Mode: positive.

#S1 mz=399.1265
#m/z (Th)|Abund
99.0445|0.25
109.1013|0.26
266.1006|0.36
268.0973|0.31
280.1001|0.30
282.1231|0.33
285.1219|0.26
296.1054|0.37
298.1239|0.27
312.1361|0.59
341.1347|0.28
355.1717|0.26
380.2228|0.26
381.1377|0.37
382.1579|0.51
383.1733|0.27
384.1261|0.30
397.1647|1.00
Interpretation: Composition C17H20N4NaO6+; not identified further. Another ion of the same compound would help confirm this. It comes off at 9.1 min.

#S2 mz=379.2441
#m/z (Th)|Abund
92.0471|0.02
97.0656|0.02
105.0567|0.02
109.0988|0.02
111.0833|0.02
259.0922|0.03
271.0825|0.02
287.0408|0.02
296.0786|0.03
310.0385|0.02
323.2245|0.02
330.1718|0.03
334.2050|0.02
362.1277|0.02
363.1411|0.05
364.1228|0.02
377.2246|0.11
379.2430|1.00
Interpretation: No formula scored well. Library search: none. It comes off at 11.1 min.

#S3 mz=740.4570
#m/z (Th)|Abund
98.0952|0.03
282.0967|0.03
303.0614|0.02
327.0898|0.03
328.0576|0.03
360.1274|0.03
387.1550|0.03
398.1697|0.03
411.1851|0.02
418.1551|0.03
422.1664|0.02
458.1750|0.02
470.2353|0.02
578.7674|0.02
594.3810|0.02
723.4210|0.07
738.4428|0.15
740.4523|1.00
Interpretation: Neutral losses: NH3 to 723.4210. Low-mass fragments fit 98.0952 C6H12N+. Candidate ion formulas, none certain: C39H66NO12+, score 0.22. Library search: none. It comes off at 9.2 min.

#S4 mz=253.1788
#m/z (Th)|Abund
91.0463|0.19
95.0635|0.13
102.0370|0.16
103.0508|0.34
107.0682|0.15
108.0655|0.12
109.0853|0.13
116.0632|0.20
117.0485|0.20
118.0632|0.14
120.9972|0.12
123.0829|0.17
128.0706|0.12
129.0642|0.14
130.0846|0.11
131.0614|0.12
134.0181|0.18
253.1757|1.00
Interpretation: Low-mass fragments fit 107.0682 C4H11O3+. No formula scored well. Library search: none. It comes off at 11.5 min.

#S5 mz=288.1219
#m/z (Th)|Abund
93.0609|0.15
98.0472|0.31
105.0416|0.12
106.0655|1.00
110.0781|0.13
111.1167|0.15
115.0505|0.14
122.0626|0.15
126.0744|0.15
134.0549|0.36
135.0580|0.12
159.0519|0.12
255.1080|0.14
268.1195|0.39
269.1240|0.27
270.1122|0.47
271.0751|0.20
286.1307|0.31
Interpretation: Low-mass fragments fit 111.1167 C8H15+. No formula scored well. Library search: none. It comes off at 7.9 min.

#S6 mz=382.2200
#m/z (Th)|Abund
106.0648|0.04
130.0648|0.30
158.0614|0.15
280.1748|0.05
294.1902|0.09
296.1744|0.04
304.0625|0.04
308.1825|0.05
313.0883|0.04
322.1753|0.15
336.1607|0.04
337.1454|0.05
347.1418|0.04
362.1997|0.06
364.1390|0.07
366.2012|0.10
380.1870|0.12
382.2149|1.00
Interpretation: Low-mass fragments fit 130.0648 C9H8N+. Commonly read as 130.0648 (indole methylene), though other structures fit. No formula scored well. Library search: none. It comes off at 8.3 min.

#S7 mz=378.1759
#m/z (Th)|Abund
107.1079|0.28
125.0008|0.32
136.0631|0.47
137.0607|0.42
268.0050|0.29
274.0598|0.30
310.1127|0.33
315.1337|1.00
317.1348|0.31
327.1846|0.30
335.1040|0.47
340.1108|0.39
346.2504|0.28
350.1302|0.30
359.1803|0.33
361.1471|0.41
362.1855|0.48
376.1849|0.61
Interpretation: Neutral losses: NH3 to 361.1471, C5H8 to 310.1127. No formula scored well. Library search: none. It comes off at 10.2 min.

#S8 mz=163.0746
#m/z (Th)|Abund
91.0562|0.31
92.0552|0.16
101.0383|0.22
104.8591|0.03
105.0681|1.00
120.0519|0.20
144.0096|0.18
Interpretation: Ion C10H11O2+, likely [M+H]+ of C10H10O2; structure open. It comes off at 11.5 min.
Ranked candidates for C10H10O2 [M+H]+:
  Isosafrole, CC=Cc1ccc2c(c1)OCO2 (22%)
  Safrole, C=CCc1ccc2c(c1)OCO2 (5%)
  none of these (73%)
Assigned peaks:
  m/z 101.0383 C8H5+ (loss of C2H6O2)
  m/z 105.0681 C8H9+ (loss of C2H2O2)

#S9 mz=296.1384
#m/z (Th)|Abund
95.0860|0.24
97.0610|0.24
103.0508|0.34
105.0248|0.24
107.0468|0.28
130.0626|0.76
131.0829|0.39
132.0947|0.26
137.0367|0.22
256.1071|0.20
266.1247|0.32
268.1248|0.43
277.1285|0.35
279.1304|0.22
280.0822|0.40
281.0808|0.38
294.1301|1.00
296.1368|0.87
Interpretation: Neutral losses: CH2O to 266.1247. Low-mass fragments fit 95.0860 C7H11+. No formula scored well. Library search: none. It comes off at 10.9 min.

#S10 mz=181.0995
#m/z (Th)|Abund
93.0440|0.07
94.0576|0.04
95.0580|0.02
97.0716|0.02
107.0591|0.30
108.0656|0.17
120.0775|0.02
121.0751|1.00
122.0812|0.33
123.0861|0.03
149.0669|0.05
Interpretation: Ion formula probably C9H13N2O2+. The call may need more than this one scan. It comes off at 8.7 min.
Assigned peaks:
  m/z 93.0440 C5H5N2+ (loss of C4H8O2)
  m/z 107.0591 C6H7N2+ (loss of C3H6O2)
  m/z 121.0751 C7H9N2+ (loss of C2H4O2)

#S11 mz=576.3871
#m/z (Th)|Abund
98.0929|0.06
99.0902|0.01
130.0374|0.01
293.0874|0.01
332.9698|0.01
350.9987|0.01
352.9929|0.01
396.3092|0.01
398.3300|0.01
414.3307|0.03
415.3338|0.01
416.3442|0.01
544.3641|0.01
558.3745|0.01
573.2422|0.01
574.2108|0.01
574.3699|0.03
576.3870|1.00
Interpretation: Neutral losses: H2O to 558.3745, C6H10O5 to 414.3307. Low-mass fragments fit 99.0902 C5H11N2+. No formula scored well. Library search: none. It comes off at 9.8 min.

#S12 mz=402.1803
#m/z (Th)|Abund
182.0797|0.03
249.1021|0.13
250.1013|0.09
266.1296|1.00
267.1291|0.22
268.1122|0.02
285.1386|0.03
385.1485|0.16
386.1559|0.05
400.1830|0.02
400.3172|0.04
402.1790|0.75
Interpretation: Ion formula probably C24H24N3O3+. It comes off at 11.2 min.
Assigned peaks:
  m/z 249.1021 C16H13N2O+ (loss of C8H11NO2)
  m/z 266.1296 C16H16N3O+ (loss of C8H8O2)
  m/z 402.1790 C24H24N3O3+ precursor

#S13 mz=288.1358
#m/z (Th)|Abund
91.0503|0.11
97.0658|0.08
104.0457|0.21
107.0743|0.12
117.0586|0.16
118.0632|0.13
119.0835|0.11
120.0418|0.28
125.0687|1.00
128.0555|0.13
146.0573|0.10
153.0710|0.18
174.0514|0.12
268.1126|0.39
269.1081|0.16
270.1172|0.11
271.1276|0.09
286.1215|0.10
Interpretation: Low-mass fragments fit 97.0658 C6H9O+. No formula scored well. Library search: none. It comes off at 8.2 min.

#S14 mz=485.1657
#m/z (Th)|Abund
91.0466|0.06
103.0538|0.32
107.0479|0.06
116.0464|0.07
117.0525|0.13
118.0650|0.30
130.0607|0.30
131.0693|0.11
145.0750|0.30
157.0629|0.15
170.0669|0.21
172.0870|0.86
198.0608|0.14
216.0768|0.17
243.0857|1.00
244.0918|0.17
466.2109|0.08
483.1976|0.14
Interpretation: Possibly a dimer of the ion at 243.0857. Low-mass fragments fit 118.0650 C8H8N+, 117.0525 C5H9O3+. No formula scored well. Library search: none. It comes off at 9.8 min.

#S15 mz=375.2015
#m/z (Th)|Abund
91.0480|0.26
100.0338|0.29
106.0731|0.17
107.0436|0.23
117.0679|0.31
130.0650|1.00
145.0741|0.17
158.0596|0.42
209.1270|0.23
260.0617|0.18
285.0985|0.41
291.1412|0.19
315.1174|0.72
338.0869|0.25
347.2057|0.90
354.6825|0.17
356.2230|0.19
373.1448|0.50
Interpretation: Neutral losses: CO to 347.2057. Low-mass fragments fit 130.0650 C9H8N+. Commonly read as 130.0650 (indole methylene), though other structures fit. No formula scored well. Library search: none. It comes off at 8.1 min.

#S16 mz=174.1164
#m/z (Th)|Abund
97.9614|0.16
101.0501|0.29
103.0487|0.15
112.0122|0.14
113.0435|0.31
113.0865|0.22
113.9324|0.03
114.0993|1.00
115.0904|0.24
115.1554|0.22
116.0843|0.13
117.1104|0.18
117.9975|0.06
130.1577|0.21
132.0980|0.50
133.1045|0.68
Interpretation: No formula scored well. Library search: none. It comes off at 8.1 min.

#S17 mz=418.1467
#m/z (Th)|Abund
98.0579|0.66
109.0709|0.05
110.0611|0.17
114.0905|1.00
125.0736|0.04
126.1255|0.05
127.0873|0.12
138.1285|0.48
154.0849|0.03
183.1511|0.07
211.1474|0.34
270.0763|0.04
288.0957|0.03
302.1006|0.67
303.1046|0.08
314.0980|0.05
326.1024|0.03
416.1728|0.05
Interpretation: Low-mass fragments fit 138.1285 C9H16N+, 127.0873 C6H11N2O+, 110.0611 C6H8NO+. Candidate ion formulas, none certain: C16H24N3O10+, score 0.26. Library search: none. It comes off at 8.3 min.

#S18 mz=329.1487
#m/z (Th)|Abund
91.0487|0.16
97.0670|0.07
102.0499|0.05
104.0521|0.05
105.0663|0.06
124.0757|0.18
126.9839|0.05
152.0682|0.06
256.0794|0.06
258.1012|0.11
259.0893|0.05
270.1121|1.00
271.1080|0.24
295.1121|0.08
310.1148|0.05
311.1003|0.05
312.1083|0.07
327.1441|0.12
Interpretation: Candidate ion formulas, none certain: C18H21N2O4+, score 0.33. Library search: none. It comes off at 9.3 min.

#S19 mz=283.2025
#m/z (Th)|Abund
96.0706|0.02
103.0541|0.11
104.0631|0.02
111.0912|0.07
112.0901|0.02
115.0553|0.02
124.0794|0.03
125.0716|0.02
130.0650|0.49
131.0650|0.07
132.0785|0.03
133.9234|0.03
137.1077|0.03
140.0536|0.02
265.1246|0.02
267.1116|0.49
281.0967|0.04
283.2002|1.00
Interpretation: Low-mass fragments fit 137.1077 C8H13N2+, 103.0541 C8H7+. No formula scored well. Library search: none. It comes off at 8.6 min.

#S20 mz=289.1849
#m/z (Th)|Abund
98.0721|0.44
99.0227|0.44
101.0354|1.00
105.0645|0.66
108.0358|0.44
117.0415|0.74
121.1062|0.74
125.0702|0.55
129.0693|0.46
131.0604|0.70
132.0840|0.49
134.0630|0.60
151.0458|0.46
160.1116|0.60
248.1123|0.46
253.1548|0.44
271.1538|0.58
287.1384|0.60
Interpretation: No formula scored well. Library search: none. It comes off at 9.4 min.

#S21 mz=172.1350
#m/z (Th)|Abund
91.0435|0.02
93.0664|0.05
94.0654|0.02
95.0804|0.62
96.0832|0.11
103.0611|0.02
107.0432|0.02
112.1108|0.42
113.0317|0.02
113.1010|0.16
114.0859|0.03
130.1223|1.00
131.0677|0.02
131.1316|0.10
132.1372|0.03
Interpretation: Neutral losses: C2H2O to 130.1223. No formula scored well. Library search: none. It comes off at 9.2 min.

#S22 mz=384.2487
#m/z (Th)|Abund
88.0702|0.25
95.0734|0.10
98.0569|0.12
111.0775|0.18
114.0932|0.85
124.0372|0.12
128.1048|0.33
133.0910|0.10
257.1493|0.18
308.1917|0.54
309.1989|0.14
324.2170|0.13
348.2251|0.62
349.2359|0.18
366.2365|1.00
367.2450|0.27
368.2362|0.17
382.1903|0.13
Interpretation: Neutral losses: H2O to 366.2365, 2 H2O to 348.2251. No formula scored well. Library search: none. It comes off at 10.0 min.

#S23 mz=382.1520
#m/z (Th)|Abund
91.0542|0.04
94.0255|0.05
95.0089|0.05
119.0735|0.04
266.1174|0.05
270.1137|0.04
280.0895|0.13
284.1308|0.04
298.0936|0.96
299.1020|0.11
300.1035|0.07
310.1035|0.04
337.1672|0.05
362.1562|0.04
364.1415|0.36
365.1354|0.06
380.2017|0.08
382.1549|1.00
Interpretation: Neutral losses: H2O to 364.1415. No formula scored well. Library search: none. It comes off at 9.6 min.

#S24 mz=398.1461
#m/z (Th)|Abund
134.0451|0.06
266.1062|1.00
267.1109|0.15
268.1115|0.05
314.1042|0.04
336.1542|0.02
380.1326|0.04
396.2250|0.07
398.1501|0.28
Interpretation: Ion C16H24N5O5S+, likely [M+H]+ of C16H23N5O5S; structure open. Likely class: Purine nucleosides. It comes off at 8.9 min.
Ranked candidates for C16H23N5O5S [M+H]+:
  2-Methylthioribosyl-trans-zeatin, CSc1nc(NCC=C(C)CO)c2ncn(C3OC(CO)C(O)C3O)c2n1 (15%)
  CSc1nc(NC(O)C=C(C)C)c2ncn(C3OC(CO)C(O)C3O)c2n1 (11%)
  none of these (74%)
Assigned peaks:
  m/z 266.1062 C11H16N5OS+ (loss of C5H8O4)
  m/z 398.1501 C16H24N5O5S+ precursor

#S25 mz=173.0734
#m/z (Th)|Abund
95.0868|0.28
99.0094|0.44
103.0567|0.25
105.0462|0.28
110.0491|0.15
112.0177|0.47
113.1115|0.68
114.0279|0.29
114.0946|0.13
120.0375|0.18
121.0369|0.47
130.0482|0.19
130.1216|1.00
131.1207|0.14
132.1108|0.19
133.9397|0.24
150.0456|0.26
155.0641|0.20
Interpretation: Low-mass fragments fit 95.0868 C7H11+. No formula scored well. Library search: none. It comes off at 9.0 min.

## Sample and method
Source: Bacillus subtilis
Acquired on: micrOTOF-Q II
This injection: medium: A1 liquid medium; material: bacterial culture extract; insecticidal activity class: C; extract: ethyl acetate; method: C18 reverse phase, ESI positive, micrOTOF-Q II
Study: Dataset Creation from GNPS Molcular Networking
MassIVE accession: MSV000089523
